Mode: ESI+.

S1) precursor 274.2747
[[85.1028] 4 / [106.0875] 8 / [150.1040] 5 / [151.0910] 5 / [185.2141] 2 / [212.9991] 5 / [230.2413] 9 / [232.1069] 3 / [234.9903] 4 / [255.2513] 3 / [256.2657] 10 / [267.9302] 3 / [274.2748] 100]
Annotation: Ion formula C16H36NO2+; adduct and structure open. This scan alone may not settle the call. RT 825 s.

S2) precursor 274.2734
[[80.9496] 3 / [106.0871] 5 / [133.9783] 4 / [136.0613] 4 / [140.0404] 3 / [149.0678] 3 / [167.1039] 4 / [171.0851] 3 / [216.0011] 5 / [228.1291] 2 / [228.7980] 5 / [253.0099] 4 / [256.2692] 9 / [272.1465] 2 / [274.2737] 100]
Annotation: Best ion formula, uncertain: C16H36NO2+. This scan alone may not settle the call. RT 827 s.

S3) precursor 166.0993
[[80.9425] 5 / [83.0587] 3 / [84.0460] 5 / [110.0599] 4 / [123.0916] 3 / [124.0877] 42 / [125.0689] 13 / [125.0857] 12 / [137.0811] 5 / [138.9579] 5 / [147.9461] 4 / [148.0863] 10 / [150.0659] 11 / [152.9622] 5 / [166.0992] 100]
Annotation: Precursor loses C2H2O to 124.0877. Fragments with one fitting formula: 123.0916 C7H11N2+. RT 828 s.

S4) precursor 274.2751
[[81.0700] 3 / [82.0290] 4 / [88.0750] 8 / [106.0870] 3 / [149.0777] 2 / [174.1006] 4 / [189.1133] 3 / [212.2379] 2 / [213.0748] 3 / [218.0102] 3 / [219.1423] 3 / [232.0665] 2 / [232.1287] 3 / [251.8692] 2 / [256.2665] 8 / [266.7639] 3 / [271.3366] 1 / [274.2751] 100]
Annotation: Ion formula C16H36NO2+; adduct and structure open. This scan alone may not settle the call. RT 829 s.

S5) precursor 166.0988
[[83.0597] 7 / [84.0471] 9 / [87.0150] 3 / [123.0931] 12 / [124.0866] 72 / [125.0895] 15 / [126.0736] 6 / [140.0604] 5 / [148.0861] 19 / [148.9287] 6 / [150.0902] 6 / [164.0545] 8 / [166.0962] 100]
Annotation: Precursor loses HNCO to 123.0931. Fragments with one fitting formula: 124.0866 C6H10N3+. RT 829 s.

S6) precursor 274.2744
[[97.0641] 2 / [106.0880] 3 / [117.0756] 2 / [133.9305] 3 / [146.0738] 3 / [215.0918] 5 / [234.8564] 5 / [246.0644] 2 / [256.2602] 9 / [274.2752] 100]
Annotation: Best ion formula, uncertain: C16H36NO2+. RT 830 s.

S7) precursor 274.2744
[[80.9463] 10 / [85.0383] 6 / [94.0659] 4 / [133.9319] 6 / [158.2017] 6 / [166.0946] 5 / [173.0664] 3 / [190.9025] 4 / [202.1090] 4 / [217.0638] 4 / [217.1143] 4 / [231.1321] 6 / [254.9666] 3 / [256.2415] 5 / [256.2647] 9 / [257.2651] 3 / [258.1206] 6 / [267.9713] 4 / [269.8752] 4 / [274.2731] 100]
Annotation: Best ion formula, uncertain: C16H36NO2+. RT 831 s.

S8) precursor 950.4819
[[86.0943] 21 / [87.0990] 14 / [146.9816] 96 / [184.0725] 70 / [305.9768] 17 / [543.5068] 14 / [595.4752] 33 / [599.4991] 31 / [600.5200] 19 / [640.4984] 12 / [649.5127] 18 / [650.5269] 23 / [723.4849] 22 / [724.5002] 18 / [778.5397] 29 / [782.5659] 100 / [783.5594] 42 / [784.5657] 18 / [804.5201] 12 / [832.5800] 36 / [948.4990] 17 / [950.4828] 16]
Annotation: Unassigned. RT 838 s.

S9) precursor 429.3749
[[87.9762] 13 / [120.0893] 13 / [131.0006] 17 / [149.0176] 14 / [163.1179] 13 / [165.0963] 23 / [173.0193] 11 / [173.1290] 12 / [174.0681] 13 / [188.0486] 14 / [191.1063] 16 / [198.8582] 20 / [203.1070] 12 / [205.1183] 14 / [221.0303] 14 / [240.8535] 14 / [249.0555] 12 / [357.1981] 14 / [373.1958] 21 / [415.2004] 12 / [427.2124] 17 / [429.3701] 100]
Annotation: Best ion formula, uncertain: C29H49O2+. This scan alone may not settle the call. Some main peaks are unassigned, so the spectrum may be mixed. RT 839 s.

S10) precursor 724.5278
[[86.0996] 3 / [93.0690] 2 / [119.0859] 3 / [124.9996] 3 / [133.1031] 3 / [146.9809] 4 / [176.1267] 2 / [184.0742] 100 C5H15NO4P+ / [185.0769] 5 / [238.1175] 2 / [361.2760] 27 C26H35N+• / [362.2774] 7 / [364.2658] 7 / [453.2163] 2 / [542.4908] 5 / [583.5066] 5 C39H67O3+ / [585.5187] 3 / [685.4304] 7 / [686.4104] 2 / [722.5908] 2 / [722.7378] 2 / [724.5242] 9 C41H75NO7P+ precursor]
Annotation: Best ion formula, uncertain: C41H75NO7P+. RT 841 s.

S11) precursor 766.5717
[[86.0952] 4 / [91.0546] 2 / [95.0848] 2 / [101.0706] 6 / [104.1081] 2 / [125.0010] 7 / [146.9828] 7 / [184.0735] 100 C5H15NO4P+ / [185.0765] 14 / [186.0777] 7 / [561.5267] 1 / [583.5174] 2 / [625.5218] 2 / [627.5350] 2 / [707.5100] 2 / [708.4853] 2 / [709.4899] 2 / [762.5148] 2 / [762.5978] 10 / [763.5894] 8 / [764.5582] 3 / [766.5608] 11]
Annotation: Best ion formula, uncertain: C44H81NO7P+. This scan alone may not settle the call. Estimated probability 0.88. RT 844 s.

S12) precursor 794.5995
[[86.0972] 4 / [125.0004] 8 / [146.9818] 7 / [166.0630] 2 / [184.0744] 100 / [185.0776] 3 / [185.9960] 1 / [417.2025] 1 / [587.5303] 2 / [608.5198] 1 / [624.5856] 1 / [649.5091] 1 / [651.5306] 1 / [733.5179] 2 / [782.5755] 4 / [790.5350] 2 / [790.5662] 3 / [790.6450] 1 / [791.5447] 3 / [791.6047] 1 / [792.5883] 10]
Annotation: Best ion formula, uncertain: C46H83NO7P+. The selected precursor is its M+2 isotope peak. RT 848 s.

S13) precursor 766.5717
[[86.0966] 5 C5H12N+ / [98.9855] 1 / [101.0712] 4 / [124.9996] 6 C2H6O4P+ / [133.0900] 1 / [146.9802] 6 / [164.0078] 2 / [184.0738] 100 C5H15NO4P+ / [185.0766] 21 / [186.0765] 7 / [187.0843] 2 / [361.2809] 1 / [386.2766] 1 / [561.5238] 1 / [562.5385] 1 / [707.4960] 3 / [708.5057] 2 / [762.5920] 9 / [763.5889] 9 / [764.5554] 4 / [764.6176] 2 / [766.5743] 12 C44H81NO7P+ precursor]
Annotation: Ion formula C44H81NO7P+; adduct and structure open. This scan alone may not settle the call. Estimated probability 0.94. RT 848 s.

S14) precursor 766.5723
[[86.0961] 7 C5H12N+ / [97.1031] 2 / [101.0715] 4 / [125.0006] 6 C2H6O4P+ / [146.9823] 11 / [164.9926] 1 / [184.0739] 100 C5H15NO4P+ / [185.0772] 11 / [186.0801] 6 / [211.0609] 1 / [561.5203] 2 / [568.5070] 2 / [583.5139] 1 / [585.5043] 1 / [625.5146] 2 / [627.5396] 1 / [707.4987] 5 C41H72O7P+ / [762.5960] 9 / [763.5980] 7 / [764.5906] 4 / [766.5713] 20 C44H81NO7P+ precursor]
Annotation: Ion formula C44H81NO7P+; adduct and structure open. This scan alone may not settle the call. Estimated probability 0.94. RT 849 s.

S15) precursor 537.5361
[[117.9613] 1 / [181.0804] 2 / [190.9159] 2 / [218.8630] 2 / [256.2693] 1 / [258.0815] 2 / [280.2648] 2 / [281.2930] 20 / [282.2789] 100 C18H36NO+ / [282.3297] 1 / [283.2830] 22 / [284.2783] 2 / [292.1673] 2 / [299.3074] 16 / [300.3081] 3 / [324.2195] 2 / [336.7974] 3 / [367.1393] 2 / [534.9806] 2 / [535.3210] 2 / [535.4076] 1 / [537.5354] 61 C34H69N2O2+ precursor]
Annotation: Ion C34H69N2O2+, likely [M+H]+ of C34H68N2O2; structure open. This scan alone may not settle the call. Estimated probability 0.77. RT 850 s.
Structure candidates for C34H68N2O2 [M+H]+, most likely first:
  N-[2-(hexadecanoylamino)ethyl]hexadecanamide, CCCCCCCCCCCCCCCC(=O)NCCNC(=O)CCCCCCCCCCCCCCC, p=0.24
  2-hexyl-N-[2-(2-hexyldecanoylamino)ethyl]decanamide, CCCCCCCCC(CCCCCC)C(=O)NCCNC(=O)C(CCCCCC)CCCCCCCC, p=0.05
  something else, p=0.71

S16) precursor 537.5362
[[186.0844] 1 / [193.0795] 1 / [236.9346] 1 / [263.1627] 1 / [281.2962] 16 C18H37N2+ / [282.2797] 100 C18H36NO+ / [283.2850] 20 / [284.2849] 2 / [299.2753] 2 / [299.3072] 11 / [300.3098] 3 / [310.3111] 1 / [465.7876] 1 / [489.8013] 1 / [537.5365] 43 C34H69N2O2+ precursor]
Annotation: Ion C34H69N2O2+, likely [M+H]+ of C34H68N2O2; structure open. This scan alone may not settle the call. Estimated probability 0.77. RT 851 s.
Structure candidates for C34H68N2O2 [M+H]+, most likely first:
  N-[2-(hexadecanoylamino)ethyl]hexadecanamide, CCCCCCCCCCCCCCCC(=O)NCCNC(=O)CCCCCCCCCCCCCCC, p=0.24
  2-hexyl-N-[2-(2-hexyldecanoylamino)ethyl]decanamide, CCCCCCCCC(CCCCCC)C(=O)NCCNC(=O)C(CCCCCC)CCCCCCCC, p=0.05
  something else, p=0.71

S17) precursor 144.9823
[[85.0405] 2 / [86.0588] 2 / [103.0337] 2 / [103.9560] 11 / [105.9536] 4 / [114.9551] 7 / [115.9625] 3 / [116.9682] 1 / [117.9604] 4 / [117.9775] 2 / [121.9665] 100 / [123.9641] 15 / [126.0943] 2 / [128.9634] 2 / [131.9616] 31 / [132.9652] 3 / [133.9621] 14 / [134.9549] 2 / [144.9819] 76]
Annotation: Reads as inorganic or metal-containing ion. Estimated probability 0.80. RT 855 s.

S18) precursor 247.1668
[[80.9482] 12 / [83.0619] 3 / [109.0694] 4 / [118.9681] 2 / [124.0868] 100 C6H10N3+ / [125.0886] 6 / [135.9699] 3 / [136.9759] 2 / [148.0875] 4 C8H10N3+ / [148.9279] 4 / [152.9573] 3 / [165.1112] 4 / [181.9709] 3 / [186.0808] 4 / [187.0614] 3 / [189.0499] 2 / [189.1154] 2 / [204.9618] 2 / [206.1399] 3 / [207.1448] 2 / [222.8623] 3]
Annotation: Best ion formula, uncertain: C12H19N6+. This scan alone may not settle the call. Estimated probability 0.90. RT 855 s.

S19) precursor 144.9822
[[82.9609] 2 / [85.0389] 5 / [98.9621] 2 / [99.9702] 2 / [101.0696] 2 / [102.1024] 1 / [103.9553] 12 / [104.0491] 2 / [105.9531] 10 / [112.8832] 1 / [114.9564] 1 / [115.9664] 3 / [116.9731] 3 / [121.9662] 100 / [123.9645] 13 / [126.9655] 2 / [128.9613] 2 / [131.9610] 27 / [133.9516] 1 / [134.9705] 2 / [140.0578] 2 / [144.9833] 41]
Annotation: Reads as inorganic or metal-containing ion. Estimated probability 0.80. RT 856 s.

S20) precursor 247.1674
[[80.9472] 15 / [87.0507] 3 / [98.0706] 3 / [124.0873] 100 C6H10N3+ / [125.0921] 6 / [126.1239] 2 / [135.1006] 3 / [135.9672] 3 / [136.9683] 2 / [140.0819] 3 / [148.0846] 10 / [163.9647] 2 / [165.0726] 3 / [165.1122] 10 / [171.1055] 3 / [189.1101] 2 / [206.1190] 2 / [206.1410] 3 / [213.0581] 2 / [222.8777] 3 / [232.1281] 4 / [247.1655] 26 C12H19N6+ precursor]
Annotation: Best ion formula, uncertain: C12H19N6+. This scan alone may not settle the call. Estimated probability 0.89. RT 856 s.

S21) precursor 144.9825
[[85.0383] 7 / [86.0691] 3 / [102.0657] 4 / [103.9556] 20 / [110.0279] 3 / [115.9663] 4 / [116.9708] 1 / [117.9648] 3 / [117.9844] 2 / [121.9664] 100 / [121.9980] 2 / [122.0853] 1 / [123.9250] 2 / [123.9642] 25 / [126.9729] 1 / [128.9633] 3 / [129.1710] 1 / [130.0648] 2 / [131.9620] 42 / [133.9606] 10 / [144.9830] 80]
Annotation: Reads as inorganic or metal-containing ion. Estimated probability 0.80. RT 857 s.

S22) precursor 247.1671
[[80.9493] 9 / [124.0870] 100 C6H10N3+ / [125.0895] 10 / [126.0919] 2 / [143.0251] 3 / [145.0248] 3 / [147.0862] 3 / [148.0721] 2 / [148.0891] 5 / [161.9765] 2 / [163.0460] 3 / [165.1254] 2 / [168.8418] 3 / [177.0717] 3 / [181.9761] 3 / [189.1082] 4 / [203.1613] 3 / [205.1128] 4 / [206.1412] 8 / [212.8786] 2 / [244.0899] 3 / [247.1634] 18]
Annotation: Ion formula C12H19N6+; adduct and structure open. This scan alone may not settle the call. Estimated probability 0.97. RT 857 s.

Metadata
Species: Homo sapiens
Acquired on: maXis 4G
Preparation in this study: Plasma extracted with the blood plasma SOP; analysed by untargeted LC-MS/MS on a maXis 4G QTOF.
Clinical group: healthy
Material: blood plasma
Data set: Nobel twin study blood plasma
